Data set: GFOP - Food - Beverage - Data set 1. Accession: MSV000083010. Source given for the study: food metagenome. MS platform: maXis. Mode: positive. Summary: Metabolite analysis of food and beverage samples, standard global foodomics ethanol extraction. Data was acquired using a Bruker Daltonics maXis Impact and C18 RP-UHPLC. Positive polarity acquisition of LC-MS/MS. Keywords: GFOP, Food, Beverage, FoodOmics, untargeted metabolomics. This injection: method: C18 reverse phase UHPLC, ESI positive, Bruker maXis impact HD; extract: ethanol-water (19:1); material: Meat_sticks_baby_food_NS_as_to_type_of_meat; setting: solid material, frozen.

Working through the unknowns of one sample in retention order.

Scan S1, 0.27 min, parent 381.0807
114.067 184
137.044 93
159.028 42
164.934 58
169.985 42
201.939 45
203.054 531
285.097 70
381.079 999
The ion is C15H18NaO10+. A better scan would help confirm this.

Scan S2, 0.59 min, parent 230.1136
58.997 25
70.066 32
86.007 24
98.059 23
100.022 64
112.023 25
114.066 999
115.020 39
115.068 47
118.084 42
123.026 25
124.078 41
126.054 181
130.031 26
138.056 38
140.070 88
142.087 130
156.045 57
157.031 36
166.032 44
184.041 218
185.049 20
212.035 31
Likely formula C9H15N3O4 ([M+H]+, ion C9H16N3O4+).
Assigned peaks: 142.087 = C7H12NO2+ (loss of C2H4N2O2); 140.070 = C7H10NO2+ (loss of C2H6N2O2); 114.066 = C4H8N3O+
Structure candidates for C9H15N3O4 [M+H]+, most likely first: NC1=NC(=O)N(C2CC(O)C(CO)O2)CC1, p=0.12; something else, p=0.88

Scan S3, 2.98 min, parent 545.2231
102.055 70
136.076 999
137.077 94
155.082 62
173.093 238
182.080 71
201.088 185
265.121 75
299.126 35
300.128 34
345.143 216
Best ion formula, uncertain: C26H33N4O9+.
Assigned peaks: 345.143 = C18H21N2O5+; 201.088 = C8H13N2O4+; 182.080 = C9H12NO3+; 173.093 = C7H13N2O3+; 155.082 = C7H11N2O2+; 136.076 = C8H10NO+; 102.055 = C4H8NO2+
Structure candidates for C26H32N4O9 [M+H]+, most likely first: CC(NC(=O)C(N)CCC(=O)O)C(=O)NC(Cc1ccc(O)cc1)C(=O)NC(Cc1ccc(O)cc1)C(=O)O (in silico), p=0.06; CC(N)C(=O)NC(CCC(=O)O)C(=O)NC(Cc1ccc(O)cc1)C(=O)NC(Cc1ccc(O)cc1)C(=O)O (in silico), p=0.04; CC(NC(=O)C(Cc1ccc(O)cc1)NC(=O)C(CCC(=O)O)NC(=O)C(N)Cc1ccc(O)cc1)C(=O)O (in silico), p=0.04; something else, p=0.86
